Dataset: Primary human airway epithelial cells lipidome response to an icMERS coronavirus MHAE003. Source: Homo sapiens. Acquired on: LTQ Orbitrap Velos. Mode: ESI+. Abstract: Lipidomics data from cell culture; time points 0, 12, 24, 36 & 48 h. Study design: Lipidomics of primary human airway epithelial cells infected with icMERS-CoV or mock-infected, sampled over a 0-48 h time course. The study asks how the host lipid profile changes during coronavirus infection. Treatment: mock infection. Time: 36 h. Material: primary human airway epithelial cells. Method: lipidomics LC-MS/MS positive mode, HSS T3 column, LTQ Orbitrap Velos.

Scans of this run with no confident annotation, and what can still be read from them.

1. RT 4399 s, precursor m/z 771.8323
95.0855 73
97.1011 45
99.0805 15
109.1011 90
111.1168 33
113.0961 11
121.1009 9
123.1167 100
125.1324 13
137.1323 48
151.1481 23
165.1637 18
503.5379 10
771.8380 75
Small ions: 165.1637 C12H21+, 151.1481 C11H19+, 137.1323 C10H17+, 125.1324 C9H17+, 123.1167 C9H15+, 121.1009 C9H13+, 111.1168 C8H15+, 109.1011 C8H13+, 97.1011 C7H13+, 95.0855 C7H11+.

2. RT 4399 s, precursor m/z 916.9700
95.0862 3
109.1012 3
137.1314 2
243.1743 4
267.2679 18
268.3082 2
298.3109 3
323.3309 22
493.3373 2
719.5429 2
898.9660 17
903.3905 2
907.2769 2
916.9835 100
Small ions: 109.1012 C8H13+, 95.0862 C7H11+.

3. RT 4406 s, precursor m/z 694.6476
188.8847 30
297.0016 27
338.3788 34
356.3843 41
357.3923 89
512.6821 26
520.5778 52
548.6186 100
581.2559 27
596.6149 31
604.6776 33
Tentative composition C47H84NO2+. This ion alone may not settle the call.

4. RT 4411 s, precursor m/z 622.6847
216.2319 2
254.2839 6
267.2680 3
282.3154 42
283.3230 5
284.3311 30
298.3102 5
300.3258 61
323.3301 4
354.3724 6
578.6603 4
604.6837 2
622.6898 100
Tentative composition C42H88NO+.
Assigned peaks: 254.2839: C17H36N+; 267.2680: C18H35O+; 282.3154: C19H40N+; 284.3311: C19H42N+; 298.3102: C19H40NO+; 300.3258: C19H42NO+; 323.3301: C22H43O+; 354.3724: C23H48NO+; 578.6603: C40H84N+; 622.6898: C42H88NO+ (precursor)

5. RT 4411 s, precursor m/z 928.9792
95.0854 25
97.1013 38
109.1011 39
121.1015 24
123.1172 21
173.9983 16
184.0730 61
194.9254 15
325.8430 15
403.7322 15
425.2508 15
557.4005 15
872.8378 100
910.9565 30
Small ions: 123.1172 C9H15+, 121.1015 C9H13+, 109.1011 C8H13+, 97.1013 C7H13+, 95.0854 C7H11+.

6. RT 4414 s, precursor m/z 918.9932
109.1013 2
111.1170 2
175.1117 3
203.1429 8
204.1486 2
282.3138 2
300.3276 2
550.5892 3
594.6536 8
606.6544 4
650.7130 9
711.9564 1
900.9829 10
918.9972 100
Tentative composition C62H128NO2+.
Assigned peaks: 109.1013: C8H13+; 111.1170: C8H15+; 282.3138: C19H40N+; 300.3276: C19H42NO+; 550.5892: C37H76NO+; 594.6536: C40H84NO+; 606.6544: C41H84NO+; 650.7130: C44H92NO+; 900.9829: C62H126NO+; 918.9972: C62H128NO2+ (precursor)

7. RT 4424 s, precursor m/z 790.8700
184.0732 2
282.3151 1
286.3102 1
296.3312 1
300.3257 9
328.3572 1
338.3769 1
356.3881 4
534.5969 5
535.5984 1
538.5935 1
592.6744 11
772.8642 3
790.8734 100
Neutral losses: H2O to 772.8642.

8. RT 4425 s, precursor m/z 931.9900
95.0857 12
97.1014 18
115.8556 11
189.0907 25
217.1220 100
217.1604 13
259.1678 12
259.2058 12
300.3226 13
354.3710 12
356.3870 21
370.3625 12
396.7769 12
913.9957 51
Small ions: 97.1014 C7H13+, 95.0857 C7H11+.

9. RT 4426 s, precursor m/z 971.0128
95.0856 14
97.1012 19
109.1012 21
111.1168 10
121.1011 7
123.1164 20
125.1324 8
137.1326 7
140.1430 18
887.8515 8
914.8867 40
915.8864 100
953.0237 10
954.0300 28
Small ions: 140.1430 C9H18N+, 137.1326 C10H17+, 125.1324 C9H17+, 123.1164 C9H15+, 121.1011 C9H13+, 111.1168 C8H15+, 109.1012 C8H13+, 97.1012 C7H13+, 95.0856 C7H11+.

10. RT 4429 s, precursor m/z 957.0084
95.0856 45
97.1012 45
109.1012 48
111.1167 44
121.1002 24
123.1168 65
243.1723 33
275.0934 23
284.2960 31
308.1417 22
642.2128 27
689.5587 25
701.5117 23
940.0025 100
Small ions: 123.1168 C9H15+, 111.1167 C8H15+, 109.1012 C8H13+, 97.1012 C7H13+, 95.0856 C7H11+.

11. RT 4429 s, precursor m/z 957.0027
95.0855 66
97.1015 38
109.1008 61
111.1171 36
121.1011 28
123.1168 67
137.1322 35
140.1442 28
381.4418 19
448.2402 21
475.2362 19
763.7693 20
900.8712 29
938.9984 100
Neutral losses: H2O to 938.9984. Small ions: 140.1442 C9H18N+, 137.1322 C10H17+, 123.1168 C9H15+, 121.1011 C9H13+, 111.1171 C8H15+, 109.1008 C8H13+, 97.1015 C7H13+, 95.0855 C7H11+.

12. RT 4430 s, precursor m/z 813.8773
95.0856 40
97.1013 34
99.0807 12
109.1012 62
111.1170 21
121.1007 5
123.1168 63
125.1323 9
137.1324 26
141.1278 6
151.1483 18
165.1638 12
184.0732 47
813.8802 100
Small ions: 165.1638 C12H21+, 151.1483 C11H19+, 141.1278 C9H17O+, 137.1324 C10H17+, 125.1323 C9H17+, 123.1168 C9H15+, 121.1007 C9H13+, 111.1170 C8H15+, 109.1012 C8H13+, 97.1013 C7H13+, 95.0856 C7H11+.

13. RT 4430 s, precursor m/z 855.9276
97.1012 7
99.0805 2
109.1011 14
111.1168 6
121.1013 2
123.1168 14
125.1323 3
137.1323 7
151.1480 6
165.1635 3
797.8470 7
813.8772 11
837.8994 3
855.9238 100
Small ions: 165.1635 C12H21+, 151.1480 C11H19+, 137.1323 C10H17+, 125.1323 C9H17+, 123.1168 C9H15+, 121.1013 C9H13+, 111.1168 C8H15+, 109.1011 C8H13+, 97.1012 C7H13+.

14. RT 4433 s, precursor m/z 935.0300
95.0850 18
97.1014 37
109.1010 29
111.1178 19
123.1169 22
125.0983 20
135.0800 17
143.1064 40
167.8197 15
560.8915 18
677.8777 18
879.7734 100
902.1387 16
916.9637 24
Small ions: 123.1169 C9H15+, 111.1178 C8H15+, 109.1010 C8H13+, 97.1014 C7H13+, 95.0850 C7H11+.

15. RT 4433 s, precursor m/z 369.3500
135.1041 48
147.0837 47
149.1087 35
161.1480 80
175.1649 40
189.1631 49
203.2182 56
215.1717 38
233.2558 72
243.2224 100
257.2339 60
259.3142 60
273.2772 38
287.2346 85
Ion formula C27H45+; adduct and structure open. This scan alone may not settle the call. Much of the strong signal is not assigned to this ion.

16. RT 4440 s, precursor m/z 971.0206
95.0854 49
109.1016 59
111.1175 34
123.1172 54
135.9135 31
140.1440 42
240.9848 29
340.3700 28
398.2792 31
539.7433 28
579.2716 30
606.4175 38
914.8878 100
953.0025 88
Small ions: 140.1440 C9H18N+, 123.1172 C9H15+, 111.1175 C8H15+, 109.1016 C8H13+, 95.0854 C7H11+.

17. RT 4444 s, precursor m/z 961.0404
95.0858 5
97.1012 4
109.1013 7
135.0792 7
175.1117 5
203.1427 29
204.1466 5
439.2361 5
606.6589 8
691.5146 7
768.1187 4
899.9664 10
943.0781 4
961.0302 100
Small ions: 109.1013 C8H13+, 97.1012 C7H13+, 95.0858 C7H11+.

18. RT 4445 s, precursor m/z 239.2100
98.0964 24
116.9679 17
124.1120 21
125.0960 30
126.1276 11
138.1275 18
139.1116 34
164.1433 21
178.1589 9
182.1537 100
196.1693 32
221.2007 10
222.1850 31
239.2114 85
Likely formula C14H26N2O ([M+H]+, ion C14H27N2O+).
Assigned peaks: 98.0964: C6H12N+; 124.1120: C8H14N+; 125.0960: C8H13O+; 126.1276: C8H16N+; 138.1275: C9H16N+; 139.1116: C9H15O+; 164.1433: C11H18N+; 178.1589: C12H20N+; 182.1537: C11H20NO+; 196.1693: C12H22NO+; 221.2007: C14H25N2+; 222.1850: C14H24NO+; 239.2114: C14H27N2O+ (precursor)

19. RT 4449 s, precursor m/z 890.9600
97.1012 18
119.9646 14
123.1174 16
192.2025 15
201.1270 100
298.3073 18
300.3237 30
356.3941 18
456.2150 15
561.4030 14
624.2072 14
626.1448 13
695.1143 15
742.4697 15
Tentative composition C60H124NO2+.

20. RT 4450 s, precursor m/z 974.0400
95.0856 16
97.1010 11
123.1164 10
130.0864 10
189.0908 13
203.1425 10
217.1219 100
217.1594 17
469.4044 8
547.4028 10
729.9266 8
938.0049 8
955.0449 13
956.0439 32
Small ions: 123.1164 C9H15+, 97.1010 C7H13+, 95.0856 C7H11+.

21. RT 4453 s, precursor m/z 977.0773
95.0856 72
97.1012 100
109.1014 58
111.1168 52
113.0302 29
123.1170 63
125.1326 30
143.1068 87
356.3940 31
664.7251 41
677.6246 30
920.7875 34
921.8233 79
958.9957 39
Small ions: 125.1326 C9H17+, 123.1170 C9H15+, 111.1168 C8H15+, 109.1014 C8H13+, 97.1012 C7H13+, 95.0856 C7H11+.

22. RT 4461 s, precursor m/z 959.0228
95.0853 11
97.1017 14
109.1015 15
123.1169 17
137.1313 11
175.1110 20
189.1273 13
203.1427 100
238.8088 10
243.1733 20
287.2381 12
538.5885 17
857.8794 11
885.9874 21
Small ions: 123.1169 C9H15+, 109.1015 C8H13+, 97.1017 C7H13+, 95.0853 C7H11+.

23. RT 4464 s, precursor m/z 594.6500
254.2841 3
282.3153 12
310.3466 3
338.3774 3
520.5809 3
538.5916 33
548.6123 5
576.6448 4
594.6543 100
Tentative composition C40H84NO+. Class: Organonitrogen compounds.
Assigned peaks: 254.2841: C17H36N+; 282.3153: C19H40N+; 310.3466: C21H44N+; 338.3774: C23H48N+; 520.5809: C36H74N+; 538.5916: C36H76NO+; 548.6123: C38H78N+; 576.6448: C40H82N+; 594.6543: C40H84NO+ (precursor)
Ranked candidates for C40H83NO [M+H]+: CCCCCCCCCCCCCCCCCC[N+]([O-])(CCCCCCCCCCCCCCCCCC)C(C)(C)C (in silico), p=0.05; N-butyl-N-octadecyloctadecan-1-amine oxide, CCCCCCCCCCCCCCCCCC[N+]([O-])(CCCC)CCCCCCCCCCCCCCCCCC, p=0.05; something else, p=0.90

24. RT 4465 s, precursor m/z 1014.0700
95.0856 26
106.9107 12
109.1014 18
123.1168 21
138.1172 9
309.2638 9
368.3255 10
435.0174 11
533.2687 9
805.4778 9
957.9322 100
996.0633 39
Neutral losses: H2O to 996.0633. Small ions: 123.1168 C9H15+, 109.1014 C8H13+, 95.0856 C7H11+.

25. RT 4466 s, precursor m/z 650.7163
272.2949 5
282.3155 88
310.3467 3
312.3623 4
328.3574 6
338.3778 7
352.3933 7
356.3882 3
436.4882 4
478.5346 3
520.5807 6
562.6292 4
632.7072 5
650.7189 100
Likely formula C44H91NO ([M+H]+, ion C44H92NO+).
Assigned peaks: 272.2949: C17H38NO+; 282.3155: C19H40N+; 312.3623: C21H46N+; 328.3574: C21H46NO+; 338.3778: C23H48N+; 352.3933: C24H50N+; 436.4882: C30H62N+; 520.5807: C36H74N+; 562.6292: C39H80N+; 632.7072: C44H90N+; 650.7189: C44H92NO+ (precursor)

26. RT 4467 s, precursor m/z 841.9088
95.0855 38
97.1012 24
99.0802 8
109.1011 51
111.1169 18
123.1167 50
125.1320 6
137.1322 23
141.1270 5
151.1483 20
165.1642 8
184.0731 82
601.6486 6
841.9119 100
Small ions: 165.1642 C12H21+, 151.1483 C11H19+, 137.1322 C10H17+, 125.1320 C9H17+, 123.1167 C9H15+, 111.1169 C8H15+, 109.1011 C8H13+, 97.1012 C7H13+, 95.0855 C7H11+.

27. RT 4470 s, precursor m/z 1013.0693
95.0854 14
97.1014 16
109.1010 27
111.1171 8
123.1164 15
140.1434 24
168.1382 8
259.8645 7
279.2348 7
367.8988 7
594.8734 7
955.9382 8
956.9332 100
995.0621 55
Neutral losses: H2O to 995.0621. Small ions: 140.1434 C9H18N+, 123.1164 C9H15+, 111.1171 C8H15+, 109.1010 C8H13+, 97.1014 C7H13+, 95.0854 C7H11+.

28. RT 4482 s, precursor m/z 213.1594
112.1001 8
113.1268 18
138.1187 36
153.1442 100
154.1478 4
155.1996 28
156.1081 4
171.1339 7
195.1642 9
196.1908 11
Ion formula C11H21N2O2+; adduct and structure open. This scan alone may not settle the call. Much of the strong signal is not assigned to this ion.

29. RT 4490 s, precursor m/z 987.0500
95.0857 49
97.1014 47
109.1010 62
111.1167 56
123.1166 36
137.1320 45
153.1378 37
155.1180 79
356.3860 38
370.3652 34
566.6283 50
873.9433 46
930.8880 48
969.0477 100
Small ions: 137.1320 C10H17+, 123.1166 C9H15+, 111.1167 C8H15+, 109.1010 C8H13+, 97.1014 C7H13+, 95.0857 C7H11+.
